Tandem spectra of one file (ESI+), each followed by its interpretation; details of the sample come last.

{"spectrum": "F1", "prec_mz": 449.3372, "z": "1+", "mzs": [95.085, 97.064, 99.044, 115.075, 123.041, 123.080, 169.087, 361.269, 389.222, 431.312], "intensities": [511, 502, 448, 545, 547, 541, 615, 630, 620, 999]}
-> Ion formula probably C26H45N2O4+. This scan alone may not settle the call. Retention 11.5 min.

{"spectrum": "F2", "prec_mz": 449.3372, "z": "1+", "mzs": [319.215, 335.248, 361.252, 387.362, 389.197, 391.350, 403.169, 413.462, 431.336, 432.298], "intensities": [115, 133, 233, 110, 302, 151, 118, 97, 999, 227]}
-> Ion formula probably C26H45N2O4+. This scan alone may not settle the call. Retention 11.5 min.

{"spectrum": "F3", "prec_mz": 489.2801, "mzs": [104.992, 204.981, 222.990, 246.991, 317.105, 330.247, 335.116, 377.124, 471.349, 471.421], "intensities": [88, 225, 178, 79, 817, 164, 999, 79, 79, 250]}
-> No confident formula. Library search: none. Retention 11.5 min.

{"spectrum": "F4", "prec_mz": 533.3069, "z": "1+", "mzs": [95.085, 109.101, 123.041, 123.080, 123.117, 137.057, 255.119, 473.436, 497.433, 515.445], "intensities": [453, 645, 544, 461, 436, 386, 597, 738, 935, 999], "ann": ["C7H11+", "C8H13+", "C5H8NaO2+", "C8H11O+", "C9H15+", "C6H10NaO2+", "C11H20NaO5+", "", "", ""]}
-> Ion formula probably C28H46NaO8+. Estimated probability 0.54. Retention 11.5 min.

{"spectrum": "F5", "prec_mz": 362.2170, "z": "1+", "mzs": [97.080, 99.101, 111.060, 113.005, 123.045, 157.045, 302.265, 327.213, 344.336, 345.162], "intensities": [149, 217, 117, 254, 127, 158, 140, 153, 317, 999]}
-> Composition C17H32NO7+; not identified further. This scan alone may not settle the call. Some main peaks are unassigned, so the spectrum may be mixed. Retention 11.7 min.

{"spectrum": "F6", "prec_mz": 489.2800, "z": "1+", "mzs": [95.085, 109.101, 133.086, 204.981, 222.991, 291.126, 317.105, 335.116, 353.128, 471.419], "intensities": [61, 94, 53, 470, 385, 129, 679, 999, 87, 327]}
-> Small ions: 133.086 C6H13O3+, 109.101 C8H13+, 95.085 C7H11+. No confident formula. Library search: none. Retention 11.8 min.

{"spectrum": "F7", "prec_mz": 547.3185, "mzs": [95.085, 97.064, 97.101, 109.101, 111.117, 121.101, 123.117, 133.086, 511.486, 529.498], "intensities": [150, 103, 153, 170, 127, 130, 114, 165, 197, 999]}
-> Small ions: 133.086 C6H13O3+, 123.117 C9H15+, 121.101 C9H13+, 111.117 C8H15+, 109.101 C8H13+, 97.101 C7H13+, 95.085 C7H11+. No confident formula. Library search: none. Retention 11.8 min.

{"spectrum": "F8", "prec_mz": 334.1859, "z": "1+", "mzs": [97.065, 99.044, 101.060, 109.064, 113.060, 115.075, 123.080, 131.070, 169.086, 215.128], "intensities": [996, 921, 600, 507, 620, 636, 571, 642, 596, 999], "ann": ["C6H9O+", "C5H7O2+", "C5H9O2+", "C7H9O+", "C6H9O2+", "C6H11O2+", "C8H11O+", "C6H11O3+", "C9H13O3+ (loss of C6H15NO4)", "C11H19O4+ (loss of C4H9NO3)"]}
-> Ion formula probably C15H28NO7+. This spectrum alone may not be enough to confirm it. Estimated probability 0.79. Retention 11.9 min.

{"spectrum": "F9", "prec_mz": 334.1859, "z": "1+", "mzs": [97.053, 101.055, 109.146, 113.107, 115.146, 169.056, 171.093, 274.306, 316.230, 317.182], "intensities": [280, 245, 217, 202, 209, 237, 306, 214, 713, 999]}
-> Small ions: 113.107 C6H13N2+. No confident formula. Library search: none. Retention 11.9 min.

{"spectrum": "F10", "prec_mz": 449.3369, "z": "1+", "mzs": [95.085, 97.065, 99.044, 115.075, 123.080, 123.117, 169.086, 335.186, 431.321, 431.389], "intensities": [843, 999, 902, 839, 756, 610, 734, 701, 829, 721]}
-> Ion formula probably C26H45N2O4+. Retention 11.9 min.

{"spectrum": "F11", "prec_mz": 318.1905, "z": "1+", "mzs": [95.085, 97.064, 99.044, 101.059, 113.059, 115.075, 123.080, 141.091, 145.050, 157.086], "intensities": [69, 436, 999, 130, 94, 385, 86, 61, 63, 385], "ann": ["C7H11+", "C6H9O+", "C5H7O2+", "C5H9O2+", "C6H9O2+", "C6H11O2+", "C8H11O+ (loss of C7H17NO5)", "C8H13O2+ (loss of C7H15NO4)", "C6H9O4+ (loss of C9H19NO2)", "C8H13O3+ (loss of C7H15NO3)"]}
-> Likely formula C15H24O6 ([M+NH4]+, ion C15H28NO6+). Estimated probability 0.87. Retention 11.9 min.
Candidates for C15H24O6 [M+NH4]+, with the chance of each: CC=COC1C(C2COC(C)(C)O2)OC2OC(C)(C)OC21: 11%; something else: 89%

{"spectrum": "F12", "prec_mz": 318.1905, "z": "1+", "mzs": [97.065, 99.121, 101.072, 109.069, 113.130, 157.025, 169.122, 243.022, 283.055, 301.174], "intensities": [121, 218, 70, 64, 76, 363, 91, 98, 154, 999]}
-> Composition C15H28NO6+; not identified further. This scan alone may not settle the call. Some main peaks are unassigned, so the spectrum may be mixed. Retention 11.9 min.

{"spectrum": "F13", "prec_mz": 371.3152, "z": "1+", "mzs": [101.059, 111.044, 129.055, 133.086, 147.065, 183.062, 255.121, 268.264, 311.294, 371.313], "intensities": [423, 974, 999, 194, 143, 107, 127, 122, 163, 105], "ann": ["C5H9O2+", "C6H7O2+", "C6H9O3+", "", "C6H11O4+", "", "", "", "C20H39O2+ (loss of C2H4O2)", "C22H43O4+ (precursor)"]}
-> Tentatively Di(2-ethylhexyl) adipate, CCCCC(CC)COC(=O)CCCCC(=O)OCC(CC)CCCC (C22H42O4, [M+H]+). Estimated probability 0.66. Retention 11.9 min.
Candidates for C22H42O4 [M+H]+, with the chance of each: Di(2-ethylhexyl) adipate, CCCCC(CC)COC(=O)CCCCC(=O)OCC(CC)CCCC: 66%; Dioctyl adipate, CCCCCCCCOC(=O)CCCCC(=O)OCCCCCCCC: 11%; something else: 23%

{"spectrum": "F14", "prec_mz": 263.2687, "mzs": [104.992, 132.138, 245.153, 245.226], "intensities": [97, 999, 68, 37], "ann": ["", "C7H18NO+ (loss of C7H17NO)", "", ""]}
-> Ion formula probably C14H35N2O2+. Estimated probability 0.74. Retention 12.0 min.

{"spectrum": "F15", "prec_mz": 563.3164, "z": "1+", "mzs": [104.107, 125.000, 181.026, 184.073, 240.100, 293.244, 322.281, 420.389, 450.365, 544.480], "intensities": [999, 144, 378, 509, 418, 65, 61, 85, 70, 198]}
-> Small ions: 104.107 C5H14NO+. No confident formula. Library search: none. Retention 12.0 min.

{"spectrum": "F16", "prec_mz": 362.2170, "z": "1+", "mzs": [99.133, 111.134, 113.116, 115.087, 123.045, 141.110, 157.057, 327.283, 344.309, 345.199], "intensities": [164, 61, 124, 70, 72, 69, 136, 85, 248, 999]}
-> Composition C17H32NO7+; not identified further. This scan alone may not settle the call. Retention 12.1 min.

{"spectrum": "F17", "prec_mz": 318.1906, "z": "1+", "mzs": [95.085, 97.065, 99.044, 101.059, 109.065, 113.059, 115.075, 123.081, 157.086, 169.086], "intensities": [69, 453, 999, 163, 92, 105, 311, 83, 395, 89], "ann": ["C7H11+", "C6H9O+", "C5H7O2+", "C5H9O2+", "C7H9O+", "C6H9O2+", "C6H11O2+", "C8H11O+ (loss of C7H17NO5)", "C8H13O3+ (loss of C7H15NO3)", "C9H13O3+ (loss of C6H15NO3)"]}
-> Likely formula C15H24O6 ([M+NH4]+, ion C15H28NO6+). Estimated probability 0.87. Retention 12.2 min.
Candidates for C15H24O6 [M+NH4]+, with the chance of each: CC=COC1C(C2COC(C)(C)O2)OC2OC(C)(C)OC21: 11%; something else: 89%

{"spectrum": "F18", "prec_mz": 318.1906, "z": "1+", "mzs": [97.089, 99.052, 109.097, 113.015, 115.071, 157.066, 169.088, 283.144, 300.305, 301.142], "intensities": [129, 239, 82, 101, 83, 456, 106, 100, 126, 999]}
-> Composition C15H28NO6+; not identified further. This scan alone may not settle the call. Some main peaks are unassigned, so the spectrum may be mixed. Retention 12.2 min.

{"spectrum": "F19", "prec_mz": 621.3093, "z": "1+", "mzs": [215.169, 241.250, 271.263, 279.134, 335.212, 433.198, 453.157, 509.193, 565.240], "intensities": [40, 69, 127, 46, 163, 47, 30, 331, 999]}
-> Composition C33H51O7P2+; not identified further. This scan alone may not settle the call. Some main peaks are unassigned, so the spectrum may be mixed. Retention 12.2 min.

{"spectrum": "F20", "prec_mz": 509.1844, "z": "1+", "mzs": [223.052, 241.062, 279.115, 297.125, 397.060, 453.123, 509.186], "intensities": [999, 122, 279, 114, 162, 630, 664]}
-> Reads as metal adduct ion. Estimated probability 0.66. Retention 12.3 min.

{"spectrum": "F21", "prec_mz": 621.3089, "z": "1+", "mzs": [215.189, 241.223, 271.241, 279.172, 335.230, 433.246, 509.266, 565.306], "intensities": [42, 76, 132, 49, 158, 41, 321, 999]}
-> Composition C33H51O7P2+; not identified further. This scan alone may not settle the call. Some main peaks are unassigned, so the spectrum may be mixed. Retention 12.4 min.

{"spectrum": "F22", "prec_mz": 565.2465, "z": "1+", "mzs": [104.107, 215.143, 223.052, 271.205, 279.114, 335.177, 397.061, 453.123, 509.185, 565.248], "intensities": [170, 265, 678, 324, 568, 149, 109, 579, 999, 245], "ann": ["", "C15H19O+", "C11H12O3P+", "C19H27O+", "C15H20O3P+", "C19H28O3P+", "C17H19O7P2+ (loss of C12H24)", "C21H27O7P2+ (loss of C8H16)", "C25H35O7P2+ (loss of C4H8)", "C29H43O7P2+ (precursor)"]}
-> Ion formula probably C29H43O7P2+. Estimated probability 0.58. Retention 12.4 min.

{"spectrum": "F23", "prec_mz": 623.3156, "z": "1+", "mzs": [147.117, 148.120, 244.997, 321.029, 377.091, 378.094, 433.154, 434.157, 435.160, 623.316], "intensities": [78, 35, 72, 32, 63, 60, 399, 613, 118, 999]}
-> Ion formula probably C33H51O7P2+. The selected precursor is its M+2 isotope peak. Retention 12.4 min.

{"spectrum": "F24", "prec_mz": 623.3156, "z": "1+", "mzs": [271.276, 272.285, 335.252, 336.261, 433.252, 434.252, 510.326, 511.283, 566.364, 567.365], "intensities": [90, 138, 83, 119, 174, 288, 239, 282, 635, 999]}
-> Ion formula probably C33H51O7P2+. The selected precursor is its M+2 isotope peak. Retention 12.4 min.

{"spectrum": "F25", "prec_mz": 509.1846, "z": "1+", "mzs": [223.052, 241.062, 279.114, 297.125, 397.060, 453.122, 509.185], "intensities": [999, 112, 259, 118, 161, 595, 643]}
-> Reads as metal adduct ion. Estimated probability 0.66. Retention 12.4 min.

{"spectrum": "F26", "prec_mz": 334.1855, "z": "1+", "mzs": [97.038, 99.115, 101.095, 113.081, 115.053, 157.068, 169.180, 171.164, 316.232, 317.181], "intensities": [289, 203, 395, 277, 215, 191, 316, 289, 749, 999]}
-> Composition C15H28NO7+; not identified further. This scan alone may not settle the call. Retention 12.5 min.

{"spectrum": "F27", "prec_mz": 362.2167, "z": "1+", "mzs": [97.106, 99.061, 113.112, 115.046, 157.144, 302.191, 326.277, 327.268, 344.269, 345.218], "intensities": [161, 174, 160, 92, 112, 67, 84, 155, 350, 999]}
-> Composition C17H32NO7+; not identified further. This scan alone may not settle the call. Some main peaks are unassigned, so the spectrum may be mixed. Retention 12.5 min.

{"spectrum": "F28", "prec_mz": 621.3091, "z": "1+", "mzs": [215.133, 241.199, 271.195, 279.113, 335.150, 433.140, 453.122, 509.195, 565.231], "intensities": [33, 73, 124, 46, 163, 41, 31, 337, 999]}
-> Composition C33H51O7P2+; not identified further. This scan alone may not settle the call. Some main peaks are unassigned, so the spectrum may be mixed. Retention 12.5 min.

{"spectrum": "F29", "prec_mz": 318.1903, "mzs": [97.064, 99.044, 101.059, 109.064, 113.060, 115.075, 123.080, 141.090, 157.086, 318.189], "intensities": [398, 999, 164, 64, 95, 396, 63, 70, 452, 137], "ann": ["C6H9O+", "C5H7O2+", "C5H9O2+", "C7H9O+", "C6H9O2+", "C6H11O2+", "C8H11O+ (loss of C7H17NO5)", "C8H13O2+ (loss of C7H15NO4)", "C8H13O3+ (loss of C7H15NO3)", "C15H28NO6+ (precursor)"]}
-> Likely formula C15H24O6 ([M+NH4]+, ion C15H28NO6+). Estimated probability 0.88. Retention 12.5 min.
Candidates for C15H24O6 [M+NH4]+, with the chance of each: CC=COC1C(C2COC(C)(C)O2)OC2OC(C)(C)OC21: 11%; something else: 89%

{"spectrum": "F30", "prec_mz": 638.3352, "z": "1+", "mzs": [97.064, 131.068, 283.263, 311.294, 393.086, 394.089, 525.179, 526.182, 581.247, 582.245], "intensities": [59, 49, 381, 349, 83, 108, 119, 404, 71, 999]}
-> Ion formula probably C33H54NO7P2+. Another ion of the same compound would help confirm this. Retention 12.6 min.

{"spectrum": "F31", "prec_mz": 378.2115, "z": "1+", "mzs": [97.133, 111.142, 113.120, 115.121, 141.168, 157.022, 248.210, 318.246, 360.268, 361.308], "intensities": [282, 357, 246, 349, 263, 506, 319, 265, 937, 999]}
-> Ion formula probably C17H32NO8+. This scan alone may not settle the call. Retention 12.6 min.

{"spectrum": "F32", "prec_mz": 334.1853, "z": "1+", "mzs": [97.064, 99.044, 101.060, 113.060, 115.075, 123.080, 131.070, 169.086, 215.128, 316.191], "intensities": [999, 639, 592, 506, 652, 455, 538, 313, 853, 508], "ann": ["C6H9O+", "C5H7O2+", "C5H9O2+", "C6H9O2+", "C6H11O2+", "C8H11O+", "C6H11O3+", "C9H13O3+ (loss of C6H15NO4)", "C11H19O4+ (loss of C4H9NO3)", ""]}
-> Composition C15H28NO7+; not identified further. This scan alone may not settle the call. Estimated probability 0.94. Retention 12.6 min.

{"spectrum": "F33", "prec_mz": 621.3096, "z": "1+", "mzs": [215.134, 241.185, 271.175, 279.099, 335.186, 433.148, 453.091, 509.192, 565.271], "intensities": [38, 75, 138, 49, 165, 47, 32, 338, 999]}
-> Composition C33H51O7P2+; not identified further. This scan alone may not settle the call. Some main peaks are unassigned, so the spectrum may be mixed. Retention 12.7 min.

{"spectrum": "F34", "prec_mz": 318.1905, "z": "1+", "mzs": [95.085, 97.064, 99.044, 101.059, 113.060, 115.075, 123.080, 141.091, 157.086, 169.086], "intensities": [64, 425, 999, 143, 107, 353, 115, 85, 439, 58], "ann": ["C7H11+", "C6H9O+", "C5H7O2+", "C5H9O2+", "C6H9O2+", "C6H11O2+", "C8H11O+ (loss of C7H17NO5)", "C8H13O2+ (loss of C7H15NO4)", "C8H13O3+ (loss of C7H15NO3)", "C9H13O3+ (loss of C6H15NO3)"]}
-> Likely formula C15H24O6 ([M+NH4]+, ion C15H28NO6+). Estimated probability 0.88. Retention 12.7 min.
Candidates for C15H24O6 [M+NH4]+, with the chance of each: CC=COC1C(C2COC(C)(C)O2)OC2OC(C)(C)OC21: 11%; something else: 89%

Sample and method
Sample origin: Homo sapiens
Instrument: LTQ Velos ETD
Sample metadata: material: blood plasma; clinical group: reference population, no known metabolic disease; method: LC-MS/MS lipidomics positive mode
Project: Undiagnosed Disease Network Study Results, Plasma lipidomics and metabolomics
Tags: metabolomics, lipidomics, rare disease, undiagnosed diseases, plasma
